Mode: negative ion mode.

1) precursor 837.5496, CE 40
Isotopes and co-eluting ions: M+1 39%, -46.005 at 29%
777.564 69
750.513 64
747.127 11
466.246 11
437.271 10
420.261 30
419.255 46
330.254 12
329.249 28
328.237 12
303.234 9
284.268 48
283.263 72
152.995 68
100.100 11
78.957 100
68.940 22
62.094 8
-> Composition C46H79NO10P-; not identified further. What was isolated is the M+1 isotope of that ion. tR 505 s.

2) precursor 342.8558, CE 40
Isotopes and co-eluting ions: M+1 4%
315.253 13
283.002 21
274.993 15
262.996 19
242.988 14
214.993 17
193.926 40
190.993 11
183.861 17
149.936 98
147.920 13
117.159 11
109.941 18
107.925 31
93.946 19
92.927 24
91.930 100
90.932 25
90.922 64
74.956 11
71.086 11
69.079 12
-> Reads as inorganic or metal-containing ion. tR 505 s.

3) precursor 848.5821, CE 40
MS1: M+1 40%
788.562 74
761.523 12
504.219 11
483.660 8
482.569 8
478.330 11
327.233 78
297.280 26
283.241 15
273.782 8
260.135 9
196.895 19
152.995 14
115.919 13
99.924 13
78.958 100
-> Composition C48H83NO9P-; not identified further. tR 505 s.

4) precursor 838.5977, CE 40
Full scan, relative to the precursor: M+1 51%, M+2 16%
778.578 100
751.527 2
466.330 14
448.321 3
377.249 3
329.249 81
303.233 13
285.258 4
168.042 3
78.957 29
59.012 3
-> Composition C47H85NO9P-; not identified further. tR 507 s.

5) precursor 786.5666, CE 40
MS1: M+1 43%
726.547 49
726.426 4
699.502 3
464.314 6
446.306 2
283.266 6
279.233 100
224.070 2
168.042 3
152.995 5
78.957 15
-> Tentative composition C43H81NO9P-. This spectrum alone may not be enough to confirm it. tR 512 s.
Peak assignments: 464.314 = C23H47NO6P- | 279.233 = C18H31O2- | 152.995 = C3H6O5P-

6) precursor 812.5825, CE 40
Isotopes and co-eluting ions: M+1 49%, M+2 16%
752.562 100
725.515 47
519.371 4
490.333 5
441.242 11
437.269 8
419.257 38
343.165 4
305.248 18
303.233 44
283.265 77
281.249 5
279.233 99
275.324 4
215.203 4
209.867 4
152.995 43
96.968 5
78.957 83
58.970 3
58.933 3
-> Tentative composition C45H83NO9P-. Likely class: Glycerophospholipids. tR 513 s.
Peak assignments: 725.515 = C44H72NO5P-• | 441.242 = C30H33O3- | 437.269 = C28H37O4- | 305.248 = C20H33O2- | 303.233 = C20H31O2- | 283.265 = C18H35O2- | 279.233 = C18H31O2- | 152.995 = C3H6O5P-

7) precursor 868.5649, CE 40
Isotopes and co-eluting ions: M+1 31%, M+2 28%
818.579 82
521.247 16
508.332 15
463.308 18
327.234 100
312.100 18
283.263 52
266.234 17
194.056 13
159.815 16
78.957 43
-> Tentative composition C48H84ClNO8P-. tR 518 s.

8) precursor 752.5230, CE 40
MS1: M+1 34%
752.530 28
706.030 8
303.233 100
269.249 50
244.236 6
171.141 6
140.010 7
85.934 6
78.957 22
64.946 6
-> Ion C42H75NO8P-, likely [M-H]- of C42H76NO8P; structure open. Likely class: Glycerophospholipids. This scan alone may not settle the call. tR 522 s.
Peak assignments: 752.530 = C42H75NO8P- precursor | 303.233 = C20H31O2- | 269.249 = C17H33O2-

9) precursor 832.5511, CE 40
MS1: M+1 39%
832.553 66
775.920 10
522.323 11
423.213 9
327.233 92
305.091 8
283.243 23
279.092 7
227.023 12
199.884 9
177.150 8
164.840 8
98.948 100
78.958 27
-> Tentative composition C47H79NO9P-. tR 530 s.
Peak assignments: 832.553 = C47H79NO9P- precursor | 522.323 = C32H44NO5- | 327.233 = C22H31O2- | 283.243 = C21H31- | 177.150 = C9H21O3-

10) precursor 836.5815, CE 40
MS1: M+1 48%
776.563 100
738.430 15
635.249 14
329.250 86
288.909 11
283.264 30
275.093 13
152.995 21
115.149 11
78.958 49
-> Tentative composition C47H83NO9P-. tR 533 s.

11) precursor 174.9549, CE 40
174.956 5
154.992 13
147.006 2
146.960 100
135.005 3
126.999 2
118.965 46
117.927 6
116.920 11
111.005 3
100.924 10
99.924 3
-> Reads as inorganic or metal-containing ion. tR 550 s.

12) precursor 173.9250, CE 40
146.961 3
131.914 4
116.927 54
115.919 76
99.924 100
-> Reads as metal adduct ion. tR 552 s.

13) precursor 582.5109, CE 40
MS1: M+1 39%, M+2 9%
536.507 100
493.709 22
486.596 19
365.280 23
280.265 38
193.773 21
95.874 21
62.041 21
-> Composition C35H68NO5-; not identified further. tR 562 s.

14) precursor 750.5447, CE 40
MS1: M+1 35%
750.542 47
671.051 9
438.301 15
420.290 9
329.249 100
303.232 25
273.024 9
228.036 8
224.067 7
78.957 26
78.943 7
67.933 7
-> Tentative composition C43H77NO7P-. This scan alone may not settle the call. tR 564 s.
Peak assignments: 750.542 = C43H77NO7P- precursor | 329.249 = C22H33O2- | 303.232 = C20H31O2-

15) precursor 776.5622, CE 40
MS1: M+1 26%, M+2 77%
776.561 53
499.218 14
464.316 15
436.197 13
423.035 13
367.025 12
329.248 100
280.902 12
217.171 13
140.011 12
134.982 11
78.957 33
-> Tentative composition C45H79NO7P-. This scan alone may not settle the call. tR 571 s.

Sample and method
Sample origin: Mus musculus
Instrument: Thermo Q Exactive Plus Orbitrap
Study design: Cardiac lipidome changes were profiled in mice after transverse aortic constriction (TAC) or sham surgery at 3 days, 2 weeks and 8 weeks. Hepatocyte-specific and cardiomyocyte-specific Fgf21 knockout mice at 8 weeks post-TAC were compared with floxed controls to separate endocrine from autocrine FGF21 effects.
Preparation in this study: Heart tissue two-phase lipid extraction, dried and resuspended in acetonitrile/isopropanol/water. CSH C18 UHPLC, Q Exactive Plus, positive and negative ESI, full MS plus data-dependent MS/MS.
This injection: treatment: transverse aortic constriction; genotype: Fgf21 floxed control (wild type); material: heart; method: negative ion mode, reversed phase C18; time: 2 weeks post-surgery
Title: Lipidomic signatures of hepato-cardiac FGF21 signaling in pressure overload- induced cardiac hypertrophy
